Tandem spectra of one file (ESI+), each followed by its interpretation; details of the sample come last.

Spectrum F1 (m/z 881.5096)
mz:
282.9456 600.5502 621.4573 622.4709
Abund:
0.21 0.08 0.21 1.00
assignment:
[C4H5NaO11P+] - - -
ID: Ion C45H79NaO13P+, likely [M+Na]+ of C45H79O13P; structure open. A better scan would help confirm this. Elutes at 43.7 min.

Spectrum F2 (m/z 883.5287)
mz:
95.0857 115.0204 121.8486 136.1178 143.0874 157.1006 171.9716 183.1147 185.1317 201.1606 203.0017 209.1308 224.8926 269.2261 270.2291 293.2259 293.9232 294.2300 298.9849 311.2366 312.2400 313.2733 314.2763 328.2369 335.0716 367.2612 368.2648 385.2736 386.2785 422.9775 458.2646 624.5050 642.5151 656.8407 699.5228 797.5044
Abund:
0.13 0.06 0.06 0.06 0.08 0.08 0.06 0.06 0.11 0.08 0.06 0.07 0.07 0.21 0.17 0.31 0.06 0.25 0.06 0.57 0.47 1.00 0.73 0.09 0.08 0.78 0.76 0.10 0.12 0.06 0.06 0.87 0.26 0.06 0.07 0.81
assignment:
[C7H11+] - - - - [C12H13+] - [C7H20O3P+] [C14H17+] - - [C9H22O3P+] - [C20H29+] - [C22H29+] - - - [C22H31O+] - [C19H37O3+] - - - - - [C25H37O3+] - - - - [C41H71O3P+•] - - -
ID: Likely the lipid PI 38:6 (C47H79O13P, [M+H]+). Elutes at 42.3 min.

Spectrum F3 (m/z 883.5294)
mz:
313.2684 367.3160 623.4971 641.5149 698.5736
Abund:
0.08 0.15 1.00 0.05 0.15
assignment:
- - - [C41H69O5+] -
ID: Ion C47H80O13P+, likely [M+H]+ of C47H79O13P; structure open. Elutes at 42.5 min.

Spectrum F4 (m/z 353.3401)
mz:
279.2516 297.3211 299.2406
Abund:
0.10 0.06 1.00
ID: Tentative composition C23H45O2+. A better scan would help confirm this. Some main peaks are unassigned, so the spectrum may be mixed. Elutes at 44.0 min.

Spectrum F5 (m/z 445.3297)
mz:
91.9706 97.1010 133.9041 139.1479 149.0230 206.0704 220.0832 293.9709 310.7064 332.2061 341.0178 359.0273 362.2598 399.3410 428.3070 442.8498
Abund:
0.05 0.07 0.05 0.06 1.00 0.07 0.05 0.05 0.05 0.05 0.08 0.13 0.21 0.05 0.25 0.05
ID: Likely siloxane background ion. A better scan would help confirm this. Elutes at 42.3 min.

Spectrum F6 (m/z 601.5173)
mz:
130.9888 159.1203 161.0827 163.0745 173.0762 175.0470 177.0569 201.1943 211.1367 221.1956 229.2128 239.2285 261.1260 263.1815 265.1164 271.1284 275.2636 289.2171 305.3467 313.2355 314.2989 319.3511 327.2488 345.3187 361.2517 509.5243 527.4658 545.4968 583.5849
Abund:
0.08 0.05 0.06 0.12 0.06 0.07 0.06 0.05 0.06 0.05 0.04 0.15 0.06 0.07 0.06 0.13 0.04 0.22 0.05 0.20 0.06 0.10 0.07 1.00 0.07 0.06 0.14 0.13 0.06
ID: Tentative composition C39H69O4+. A better scan would help confirm this. Elutes at 46.3 min.

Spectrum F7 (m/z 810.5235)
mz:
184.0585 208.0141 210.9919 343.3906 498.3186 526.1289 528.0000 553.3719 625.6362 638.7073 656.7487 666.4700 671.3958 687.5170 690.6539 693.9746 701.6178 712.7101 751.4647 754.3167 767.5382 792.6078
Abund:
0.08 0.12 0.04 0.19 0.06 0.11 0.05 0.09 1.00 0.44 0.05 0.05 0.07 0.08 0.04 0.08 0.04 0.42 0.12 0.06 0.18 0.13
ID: Composition C44H77NO10P+; not identified further. A better scan would help confirm this. Some main peaks are unassigned, so the spectrum may be mixed. Elutes at 45.8 min.

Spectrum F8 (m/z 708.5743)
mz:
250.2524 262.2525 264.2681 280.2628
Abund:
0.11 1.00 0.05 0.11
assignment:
[C17H32N+] [C18H32N+] [C18H34N+] [C18H34NO+]
ID: Likely the lipid HexCer 36:2;O2 (C42H79NO8, [M+H-H2O]+). Elutes at 43.0 min.

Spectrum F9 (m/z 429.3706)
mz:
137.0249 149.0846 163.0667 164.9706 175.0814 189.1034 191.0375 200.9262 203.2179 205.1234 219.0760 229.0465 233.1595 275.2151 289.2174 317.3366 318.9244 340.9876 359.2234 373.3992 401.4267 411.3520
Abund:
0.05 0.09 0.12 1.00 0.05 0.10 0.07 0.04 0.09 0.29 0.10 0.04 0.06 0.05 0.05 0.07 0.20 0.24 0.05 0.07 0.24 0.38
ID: Composition C29H49O2+; not identified further. A better scan would help confirm this. Some main peaks are unassigned, so the spectrum may be mixed. Elutes at 45.3 min.

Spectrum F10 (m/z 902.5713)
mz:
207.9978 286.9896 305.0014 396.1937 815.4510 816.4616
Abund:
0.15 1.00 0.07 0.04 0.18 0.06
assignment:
- - - - - [C41H71NO13P+ (loss of C6H14)]
ID: Likely the lipid PI 38:5 (C47H81O13P, [M+NH4]+). This ion alone may not settle the call. Elutes at 44.5 min.

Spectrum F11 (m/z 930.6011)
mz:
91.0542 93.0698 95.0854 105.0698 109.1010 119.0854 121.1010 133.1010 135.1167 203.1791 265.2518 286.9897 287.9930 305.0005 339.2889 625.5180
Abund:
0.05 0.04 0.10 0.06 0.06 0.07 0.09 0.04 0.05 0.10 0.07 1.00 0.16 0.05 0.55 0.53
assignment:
[C7H7+] [C7H9+] [C7H11+] [C8H9+] [C8H13+] [C9H11+] [C9H13+] [C10H13+] [C10H15+] [C15H23+] [C18H33O+] - - - [C21H39O3+] -
ID: A weak lead: PI 40:5, C49H85O13P, [M+NH4]+. Elutes at 44.9 min.

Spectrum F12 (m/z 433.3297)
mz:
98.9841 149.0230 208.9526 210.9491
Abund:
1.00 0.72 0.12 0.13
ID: Tentative composition C27H45O4+. Some main peaks are unassigned, so the spectrum may be mixed. Elutes at 42.6 min.

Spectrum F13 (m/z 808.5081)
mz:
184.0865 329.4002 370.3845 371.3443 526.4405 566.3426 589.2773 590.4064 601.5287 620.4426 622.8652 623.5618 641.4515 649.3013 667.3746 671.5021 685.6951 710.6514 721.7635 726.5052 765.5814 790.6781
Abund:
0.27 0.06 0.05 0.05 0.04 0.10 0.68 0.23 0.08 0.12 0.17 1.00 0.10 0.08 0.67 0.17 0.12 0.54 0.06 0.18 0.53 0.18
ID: Composition C44H75NO10P+; not identified further. A better scan would help confirm this. Some main peaks are unassigned, so the spectrum may be mixed. Elutes at 44.8 min.

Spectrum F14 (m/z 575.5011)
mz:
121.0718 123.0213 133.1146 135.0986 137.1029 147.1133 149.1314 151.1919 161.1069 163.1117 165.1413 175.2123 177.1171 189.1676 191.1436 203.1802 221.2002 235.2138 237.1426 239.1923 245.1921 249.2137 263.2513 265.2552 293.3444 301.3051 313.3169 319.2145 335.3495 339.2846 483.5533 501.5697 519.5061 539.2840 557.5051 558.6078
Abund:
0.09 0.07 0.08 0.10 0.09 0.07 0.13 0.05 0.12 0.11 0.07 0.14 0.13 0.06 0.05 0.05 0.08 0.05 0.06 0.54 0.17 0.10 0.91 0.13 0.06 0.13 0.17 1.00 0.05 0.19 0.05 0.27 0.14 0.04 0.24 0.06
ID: Composition C37H67O4+; not identified further. A better scan would help confirm this. Some main peaks are unassigned, so the spectrum may be mixed. Elutes at 46.0 min.

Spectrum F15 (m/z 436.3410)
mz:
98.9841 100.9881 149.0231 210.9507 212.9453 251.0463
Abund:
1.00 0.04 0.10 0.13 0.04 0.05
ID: Tentative composition C26H46NO4+. Some main peaks are unassigned, so the spectrum may be mixed. Elutes at 45.9 min.

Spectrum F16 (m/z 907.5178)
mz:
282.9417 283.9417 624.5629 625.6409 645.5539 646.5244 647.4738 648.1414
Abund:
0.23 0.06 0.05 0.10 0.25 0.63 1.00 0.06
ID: Likely the lipid PI 38:6 (C47H79O13P, [M+Na]+). What was isolated is the M+2 isotope of that ion. Elutes at 42.6 min.

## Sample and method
Organism or sample type: Mus musculus
Acquired on: LTQ Orbitrap Velos
Sample metadata: strain: C57BL/6J; method: LC-MS/MS lipidomics, positive mode, C18 150 mm; time: 6 days; extract: MPLEx chloroform/methanol, lipid phase; treatment: wild-type West Nile virus; material: brain cortex
Data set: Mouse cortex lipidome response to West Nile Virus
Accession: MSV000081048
